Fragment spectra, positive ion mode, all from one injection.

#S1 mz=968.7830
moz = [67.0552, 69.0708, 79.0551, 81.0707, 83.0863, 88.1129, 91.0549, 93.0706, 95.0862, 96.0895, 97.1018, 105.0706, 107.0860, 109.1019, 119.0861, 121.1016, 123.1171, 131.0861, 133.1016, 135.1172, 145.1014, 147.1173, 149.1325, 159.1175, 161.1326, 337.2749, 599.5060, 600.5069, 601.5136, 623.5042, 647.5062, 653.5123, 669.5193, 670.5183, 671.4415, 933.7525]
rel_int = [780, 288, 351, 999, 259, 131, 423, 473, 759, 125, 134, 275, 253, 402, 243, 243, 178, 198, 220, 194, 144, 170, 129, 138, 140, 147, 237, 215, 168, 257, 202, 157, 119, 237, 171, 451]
Precursor loses H2O + NH3 to 933.7525. Small ions: 131.0861 C10H11+, 119.0861 C9H11+, 109.1019 C8H13+, 107.0860 C8H11+, 105.0706 C8H9+, 97.1018 C7H13+, 95.0862 C7H11+, 93.0706 C7H9+, 91.0549 C7H7+, 88.1129 C5H14N+, 83.0863 C6H11+, 81.0707 C6H9+, 79.0551 C6H7+, 69.0708 C5H9+, 67.0552 C5H7+. Commonly read as 91.0549 (benzyl or tropylium), though other structures fit. It comes off at 15.5 min.

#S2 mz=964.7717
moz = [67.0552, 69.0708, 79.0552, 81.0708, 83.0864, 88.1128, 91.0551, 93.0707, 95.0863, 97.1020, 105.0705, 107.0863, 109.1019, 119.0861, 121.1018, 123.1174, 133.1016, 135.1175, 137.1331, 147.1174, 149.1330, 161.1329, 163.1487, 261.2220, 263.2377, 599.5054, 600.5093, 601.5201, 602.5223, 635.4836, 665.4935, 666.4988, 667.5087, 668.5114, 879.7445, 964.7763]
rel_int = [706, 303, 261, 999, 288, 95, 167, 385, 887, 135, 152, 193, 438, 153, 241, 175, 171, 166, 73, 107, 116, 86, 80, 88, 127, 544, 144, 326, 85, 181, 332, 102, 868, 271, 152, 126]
Ion formula probably C59H107KNO6+. This ion alone may not settle the call. (p = 0.50). It comes off at 15.5 min.
Peak assignments: 67.0552 C5H7+; 69.0708 C5H9+; 79.0552 C6H7+; 81.0708 C6H9+; 83.0864 C6H11+; 88.1128 C5H14N+; 91.0551 C7H7+; 93.0707 C7H9+; 95.0863 C7H11+; 97.1020 C7H13+; 105.0705 C8H9+; 107.0863 C8H11+; 109.1019 C8H13+; 119.0861 C9H11+; 121.1018 C9H13+; 123.1174 C9H15+; 133.1016 C10H13+; 135.1175 C10H15+; 137.1331 C10H17+; 147.1174 C11H15+; 149.1330 C11H17+; 161.1329 C12H17+; 163.1487 C12H19+; 261.2220 C18H29O+; 263.2377 C18H31O+; 599.5054 C39H67O4+; 601.5201 C39H69O4+; 635.4836 C40H68KO3+; 665.4935 C41H70KO4+; 667.5087 C41H72KO4+; 964.7763 C59H107KNO6+ precursor

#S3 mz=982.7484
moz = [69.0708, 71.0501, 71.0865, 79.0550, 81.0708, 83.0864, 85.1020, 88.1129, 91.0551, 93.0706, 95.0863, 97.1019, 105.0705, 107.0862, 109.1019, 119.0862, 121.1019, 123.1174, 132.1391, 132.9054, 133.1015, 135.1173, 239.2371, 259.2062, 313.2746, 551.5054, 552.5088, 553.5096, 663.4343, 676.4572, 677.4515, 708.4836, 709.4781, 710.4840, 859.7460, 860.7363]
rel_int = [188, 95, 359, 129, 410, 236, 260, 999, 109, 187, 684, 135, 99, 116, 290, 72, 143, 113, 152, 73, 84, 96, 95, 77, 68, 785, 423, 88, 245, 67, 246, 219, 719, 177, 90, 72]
Small ions: 132.1391 C7H18NO+, 123.1174 C9H15+, 121.1019 C9H13+, 119.0862 C9H11+, 109.1019 C8H13+, 107.0862 C8H11+, 105.0705 C8H9+, 97.1019 C7H13+, 95.0863 C7H11+, 93.0706 C7H9+, 91.0551 C7H7+, 88.1129 C5H14N+, 85.1020 C6H13+, 83.0864 C6H11+, 81.0708 C6H9+, 79.0550 C6H7+, 71.0865 C5H11+, 69.0708 C5H9+. It comes off at 15.6 min.

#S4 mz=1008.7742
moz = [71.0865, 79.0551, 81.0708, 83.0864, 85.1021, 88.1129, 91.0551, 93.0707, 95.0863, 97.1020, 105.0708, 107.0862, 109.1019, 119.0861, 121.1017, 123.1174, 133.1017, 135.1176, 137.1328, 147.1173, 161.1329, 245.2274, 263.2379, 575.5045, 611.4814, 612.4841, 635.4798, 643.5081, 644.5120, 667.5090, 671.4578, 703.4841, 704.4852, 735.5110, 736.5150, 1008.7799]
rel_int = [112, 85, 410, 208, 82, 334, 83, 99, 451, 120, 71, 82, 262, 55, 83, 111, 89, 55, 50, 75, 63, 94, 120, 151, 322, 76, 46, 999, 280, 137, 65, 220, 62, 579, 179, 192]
Small ions: 135.1176 C10H15+, 123.1174 C9H15+, 121.1017 C9H13+, 119.0861 C9H11+, 109.1019 C8H13+, 107.0862 C8H11+, 105.0708 C8H9+, 97.1020 C7H13+, 95.0863 C7H11+, 93.0707 C7H9+, 91.0551 C7H7+, 88.1129 C5H14N+, 85.1021 C6H13+, 83.0864 C6H11+, 81.0708 C6H9+, 79.0551 C6H7+, 71.0865 C5H11+. It comes off at 15.6 min.

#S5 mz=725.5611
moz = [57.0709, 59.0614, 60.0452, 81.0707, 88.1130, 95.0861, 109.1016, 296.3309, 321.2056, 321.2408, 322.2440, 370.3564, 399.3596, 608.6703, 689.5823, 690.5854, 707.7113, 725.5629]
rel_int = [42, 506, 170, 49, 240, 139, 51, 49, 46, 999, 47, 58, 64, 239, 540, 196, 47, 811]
Small ions: 109.1016 C8H13+, 95.0861 C7H11+, 88.1130 C5H14N+, 60.0452 C2H6NO+, 59.0614 C2H7N2+. It comes off at 15.6 min.

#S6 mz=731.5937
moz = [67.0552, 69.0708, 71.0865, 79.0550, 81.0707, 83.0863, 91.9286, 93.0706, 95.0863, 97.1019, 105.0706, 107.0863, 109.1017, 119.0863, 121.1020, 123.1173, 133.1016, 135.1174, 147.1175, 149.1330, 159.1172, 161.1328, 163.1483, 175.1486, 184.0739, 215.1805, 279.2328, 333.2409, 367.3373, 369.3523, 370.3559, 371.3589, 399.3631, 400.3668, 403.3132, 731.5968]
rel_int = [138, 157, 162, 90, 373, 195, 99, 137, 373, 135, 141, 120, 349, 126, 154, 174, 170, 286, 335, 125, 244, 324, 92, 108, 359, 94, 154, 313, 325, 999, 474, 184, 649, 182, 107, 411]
Small ions: 147.1175 C11H15+, 135.1174 C10H15+, 123.1173 C9H15+, 121.1020 C9H13+, 119.0863 C9H11+, 109.1017 C8H13+, 107.0863 C8H11+, 105.0706 C8H9+, 97.1019 C7H13+, 95.0863 C7H11+, 93.0706 C7H9+, 83.0863 C6H11+, 81.0707 C6H9+, 79.0550 C6H7+, 71.0865 C5H11+, 69.0708 C5H9+, 67.0552 C5H7+. It comes off at 15.7 min.

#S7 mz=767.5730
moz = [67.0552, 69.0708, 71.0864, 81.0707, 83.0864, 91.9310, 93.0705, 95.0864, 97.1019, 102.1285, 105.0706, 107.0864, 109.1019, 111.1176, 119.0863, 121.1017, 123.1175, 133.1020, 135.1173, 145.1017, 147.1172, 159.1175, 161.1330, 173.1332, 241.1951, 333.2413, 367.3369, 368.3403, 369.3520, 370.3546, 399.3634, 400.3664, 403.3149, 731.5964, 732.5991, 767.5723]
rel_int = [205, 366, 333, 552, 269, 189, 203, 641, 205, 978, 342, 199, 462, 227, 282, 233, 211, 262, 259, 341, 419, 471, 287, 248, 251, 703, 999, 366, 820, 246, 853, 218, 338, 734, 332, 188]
Precursor loses HCl to 731.5964. Small ions: 133.1020 C10H13+, 123.1175 C9H15+, 121.1017 C9H13+, 119.0863 C9H11+, 111.1176 C8H15+, 109.1019 C8H13+, 107.0864 C8H11+, 105.0706 C8H9+, 102.1285 C6H16N+, 97.1019 C7H13+, 95.0864 C7H11+, 93.0705 C7H9+, 83.0864 C6H11+, 81.0707 C6H9+, 71.0864 C5H11+, 69.0708 C5H9+, 67.0552 C5H7+. It comes off at 15.7 min.

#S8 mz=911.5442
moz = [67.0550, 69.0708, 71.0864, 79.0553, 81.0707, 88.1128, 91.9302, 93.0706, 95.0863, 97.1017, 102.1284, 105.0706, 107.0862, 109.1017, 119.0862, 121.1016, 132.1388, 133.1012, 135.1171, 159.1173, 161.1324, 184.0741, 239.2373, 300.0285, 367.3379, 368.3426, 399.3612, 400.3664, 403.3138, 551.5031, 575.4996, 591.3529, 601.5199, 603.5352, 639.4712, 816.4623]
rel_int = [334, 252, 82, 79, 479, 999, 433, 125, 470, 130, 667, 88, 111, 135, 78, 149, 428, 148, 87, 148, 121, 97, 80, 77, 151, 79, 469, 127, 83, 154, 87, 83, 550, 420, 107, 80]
Small ions: 132.1388 C7H18NO+, 119.0862 C9H11+, 109.1017 C8H13+, 107.0862 C8H11+, 105.0706 C8H9+, 102.1284 C6H16N+, 97.1017 C7H13+, 95.0863 C7H11+, 93.0706 C7H9+, 88.1128 C5H14N+, 81.0707 C6H9+, 79.0553 C6H7+, 71.0864 C5H11+, 69.0708 C5H9+, 67.0550 C5H7+. It comes off at 15.7 min.

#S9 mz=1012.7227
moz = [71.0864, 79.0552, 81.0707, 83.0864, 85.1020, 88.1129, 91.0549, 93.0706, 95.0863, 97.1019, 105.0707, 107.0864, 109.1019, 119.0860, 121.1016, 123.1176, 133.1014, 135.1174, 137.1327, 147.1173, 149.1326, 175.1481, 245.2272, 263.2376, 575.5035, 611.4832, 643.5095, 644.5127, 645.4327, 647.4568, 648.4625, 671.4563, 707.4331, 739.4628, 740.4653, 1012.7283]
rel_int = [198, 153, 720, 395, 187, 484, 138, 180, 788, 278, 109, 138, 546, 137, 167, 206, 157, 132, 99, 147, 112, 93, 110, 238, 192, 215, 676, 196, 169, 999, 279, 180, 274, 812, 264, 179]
Small ions: 135.1174 C10H15+, 123.1176 C9H15+, 119.0860 C9H11+, 109.1019 C8H13+, 107.0864 C8H11+, 105.0707 C8H9+, 97.1019 C7H13+, 95.0863 C7H11+, 93.0706 C7H9+, 91.0549 C7H7+, 88.1129 C5H14N+, 85.1020 C6H13+, 83.0864 C6H11+, 81.0707 C6H9+, 79.0552 C6H7+, 71.0864 C5H11+. It comes off at 15.7 min.

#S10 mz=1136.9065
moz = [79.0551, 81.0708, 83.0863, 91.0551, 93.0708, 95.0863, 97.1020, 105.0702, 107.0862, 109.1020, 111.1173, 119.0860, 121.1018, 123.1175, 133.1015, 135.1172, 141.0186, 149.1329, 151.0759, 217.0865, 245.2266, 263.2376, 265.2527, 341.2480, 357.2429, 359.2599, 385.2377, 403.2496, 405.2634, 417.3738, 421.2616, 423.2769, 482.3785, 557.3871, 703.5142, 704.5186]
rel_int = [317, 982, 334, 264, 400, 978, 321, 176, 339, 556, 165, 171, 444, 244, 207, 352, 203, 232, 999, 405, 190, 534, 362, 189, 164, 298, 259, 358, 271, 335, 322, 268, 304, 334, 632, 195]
Small ions: 123.1175 C9H15+, 121.1018 C9H13+, 119.0860 C9H11+, 111.1173 C8H15+, 109.1020 C8H13+, 107.0862 C8H11+, 105.0702 C8H9+, 97.1020 C7H13+, 95.0863 C7H11+, 93.0708 C7H9+, 91.0551 C7H7+, 83.0863 C6H11+, 81.0708 C6H9+, 79.0551 C6H7+. Commonly read as 91.0551 (benzyl or tropylium), though other structures fit. It comes off at 15.7 min.

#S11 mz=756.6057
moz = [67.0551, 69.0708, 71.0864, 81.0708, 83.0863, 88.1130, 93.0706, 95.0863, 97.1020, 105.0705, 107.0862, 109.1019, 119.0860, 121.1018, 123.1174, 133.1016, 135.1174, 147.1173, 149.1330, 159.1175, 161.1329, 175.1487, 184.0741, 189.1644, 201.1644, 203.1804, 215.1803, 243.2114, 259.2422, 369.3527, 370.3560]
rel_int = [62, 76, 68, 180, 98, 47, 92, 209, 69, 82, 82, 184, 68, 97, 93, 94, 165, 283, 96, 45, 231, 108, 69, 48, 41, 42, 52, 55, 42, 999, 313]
Small ions: 123.1174 C9H15+, 121.1018 C9H13+, 119.0860 C9H11+, 109.1019 C8H13+, 107.0862 C8H11+, 105.0705 C8H9+, 97.1020 C7H13+, 95.0863 C7H11+, 93.0706 C7H9+, 83.0863 C6H11+, 81.0708 C6H9+, 71.0864 C5H11+, 69.0708 C5H9+, 67.0551 C5H7+. It comes off at 15.7 min.

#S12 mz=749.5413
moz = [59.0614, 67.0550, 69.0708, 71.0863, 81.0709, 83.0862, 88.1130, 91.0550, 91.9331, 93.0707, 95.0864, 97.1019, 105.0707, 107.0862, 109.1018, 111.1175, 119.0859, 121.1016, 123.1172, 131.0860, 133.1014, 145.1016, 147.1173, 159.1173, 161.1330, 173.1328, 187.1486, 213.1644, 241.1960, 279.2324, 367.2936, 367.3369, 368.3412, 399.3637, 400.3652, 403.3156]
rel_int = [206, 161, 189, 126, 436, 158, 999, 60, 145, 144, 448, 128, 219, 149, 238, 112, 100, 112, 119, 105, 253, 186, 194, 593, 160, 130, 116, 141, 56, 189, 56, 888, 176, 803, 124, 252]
Small ions: 111.1175 C8H15+, 109.1018 C8H13+, 107.0862 C8H11+, 105.0707 C8H9+, 97.1019 C7H13+, 95.0864 C7H11+, 93.0707 C7H9+, 91.0550 C7H7+, 88.1130 C5H14N+, 83.0862 C6H11+, 81.0709 C6H9+, 71.0863 C5H11+, 69.0708 C5H9+, 67.0550 C5H7+, 59.0614 C2H7N2+. It comes off at 15.7 min.

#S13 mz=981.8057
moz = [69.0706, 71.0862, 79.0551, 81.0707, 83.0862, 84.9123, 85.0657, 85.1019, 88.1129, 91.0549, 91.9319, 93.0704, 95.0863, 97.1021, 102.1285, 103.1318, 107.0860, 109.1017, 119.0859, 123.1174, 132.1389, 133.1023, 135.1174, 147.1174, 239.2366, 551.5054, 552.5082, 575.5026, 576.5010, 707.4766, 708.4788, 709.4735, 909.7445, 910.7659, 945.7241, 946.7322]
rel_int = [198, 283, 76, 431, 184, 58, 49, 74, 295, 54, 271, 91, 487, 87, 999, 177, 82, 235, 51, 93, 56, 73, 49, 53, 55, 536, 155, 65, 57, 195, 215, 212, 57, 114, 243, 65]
Small ions: 133.1023 C10H13+, 132.1389 C7H18NO+, 123.1174 C9H15+, 109.1017 C8H13+, 107.0860 C8H11+, 102.1285 C6H16N+, 97.1021 C7H13+, 95.0863 C7H11+, 93.0704 C7H9+, 91.0549 C7H7+, 88.1129 C5H14N+, 85.1019 C6H13+, 83.0862 C6H11+, 81.0707 C6H9+, 79.0551 C6H7+, 71.0862 C5H11+, 69.0706 C5H9+. It comes off at 15.8 min.

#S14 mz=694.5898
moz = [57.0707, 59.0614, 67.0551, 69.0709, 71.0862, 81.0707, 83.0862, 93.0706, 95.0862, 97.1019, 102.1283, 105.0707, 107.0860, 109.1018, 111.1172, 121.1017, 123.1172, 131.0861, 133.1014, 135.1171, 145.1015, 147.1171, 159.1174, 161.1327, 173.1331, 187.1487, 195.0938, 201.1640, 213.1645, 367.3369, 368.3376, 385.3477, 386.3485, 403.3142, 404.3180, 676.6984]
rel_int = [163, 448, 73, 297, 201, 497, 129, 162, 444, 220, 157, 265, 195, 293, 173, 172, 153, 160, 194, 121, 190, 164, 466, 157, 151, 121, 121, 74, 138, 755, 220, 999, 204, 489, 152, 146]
Ion formula probably C43H81ClNO3+. Likely class: Steroids and steroid derivatives. (p = 0.80). It comes off at 15.8 min.
Peak assignments: 57.0707 C4H9+; 67.0551 C5H7+; 69.0709 C5H9+; 71.0862 C5H11+; 81.0707 C6H9+; 83.0862 C6H11+; 93.0706 C7H9+; 95.0862 C7H11+; 97.1019 C7H13+; 105.0707 C8H9+; 107.0860 C8H11+; 109.1018 C8H13+; 111.1172 C8H15+; 121.1017 C9H13+; 123.1172 C9H15+; 131.0861 C10H11+; 133.1014 C10H13+; 135.1171 C10H15+; 145.1015 C11H13+; 147.1171 C11H15+; 159.1174 C12H15+; 161.1327 C12H17+; 173.1331 C13H17+; 187.1487 C14H19+; 195.0938 C12H16Cl+; 201.1640 C15H21+; 213.1645 C16H21+; 367.3369 C27H43+

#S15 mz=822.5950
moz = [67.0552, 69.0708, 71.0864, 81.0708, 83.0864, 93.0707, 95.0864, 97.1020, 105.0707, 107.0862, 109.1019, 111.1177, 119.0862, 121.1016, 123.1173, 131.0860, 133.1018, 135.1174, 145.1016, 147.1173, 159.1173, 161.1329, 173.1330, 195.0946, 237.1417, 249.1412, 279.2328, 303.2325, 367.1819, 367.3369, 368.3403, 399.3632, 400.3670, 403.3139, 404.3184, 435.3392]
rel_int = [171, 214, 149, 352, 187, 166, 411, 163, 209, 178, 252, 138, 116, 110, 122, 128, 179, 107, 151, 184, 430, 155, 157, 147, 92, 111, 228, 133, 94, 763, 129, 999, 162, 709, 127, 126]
Small ions: 135.1174 C10H15+, 133.1018 C10H13+, 123.1173 C9H15+, 121.1016 C9H13+, 119.0862 C9H11+, 111.1177 C8H15+, 109.1019 C8H13+, 107.0862 C8H11+, 105.0707 C8H9+, 97.1020 C7H13+, 95.0864 C7H11+, 93.0707 C7H9+, 83.0864 C6H11+, 81.0708 C6H9+, 71.0864 C5H11+, 69.0708 C5H9+, 67.0552 C5H7+. It comes off at 15.8 min.

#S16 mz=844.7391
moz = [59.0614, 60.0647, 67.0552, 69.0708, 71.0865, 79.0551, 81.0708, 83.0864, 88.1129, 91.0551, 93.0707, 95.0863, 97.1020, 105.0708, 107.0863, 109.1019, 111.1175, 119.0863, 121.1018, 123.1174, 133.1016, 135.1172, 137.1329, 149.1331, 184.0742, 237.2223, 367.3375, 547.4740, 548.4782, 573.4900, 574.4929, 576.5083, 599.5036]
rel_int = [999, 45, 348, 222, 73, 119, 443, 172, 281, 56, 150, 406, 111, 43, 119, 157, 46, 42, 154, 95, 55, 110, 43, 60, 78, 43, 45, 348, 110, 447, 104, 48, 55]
Composition C53H98NO6+; not identified further. Likely class: Glycerolipids. (p = 0.99). It comes off at 15.8 min.
Peak assignments: 67.0552 C5H7+; 69.0708 C5H9+; 71.0865 C5H11+; 79.0551 C6H7+; 81.0708 C6H9+; 83.0864 C6H11+; 91.0551 C7H7+; 93.0707 C7H9+; 95.0863 C7H11+; 97.1020 C7H13+; 105.0708 C8H9+; 107.0863 C8H11+; 109.1019 C8H13+; 111.1175 C8H15+; 119.0863 C9H11+; 121.1018 C9H13+; 123.1174 C9H15+; 133.1016 C10H13+; 135.1172 C10H15+; 137.1329 C10H17+; 149.1331 C11H17+; 237.2223 C16H29O+; 367.3375 C27H43+; 547.4740 C35H63O4+; 573.4900 C37H65O4+; 599.5036 C39H67O4+

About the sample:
Organism: Homo sapiens
MS platform: Q-Exactive
Preparation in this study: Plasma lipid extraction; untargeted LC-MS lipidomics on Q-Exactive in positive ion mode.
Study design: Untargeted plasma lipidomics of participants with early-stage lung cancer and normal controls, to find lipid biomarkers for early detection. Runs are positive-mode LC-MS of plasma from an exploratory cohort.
Method: positive mode LC-MS, Q-Exactive
Clinical group: normal control
Material: plasma
Data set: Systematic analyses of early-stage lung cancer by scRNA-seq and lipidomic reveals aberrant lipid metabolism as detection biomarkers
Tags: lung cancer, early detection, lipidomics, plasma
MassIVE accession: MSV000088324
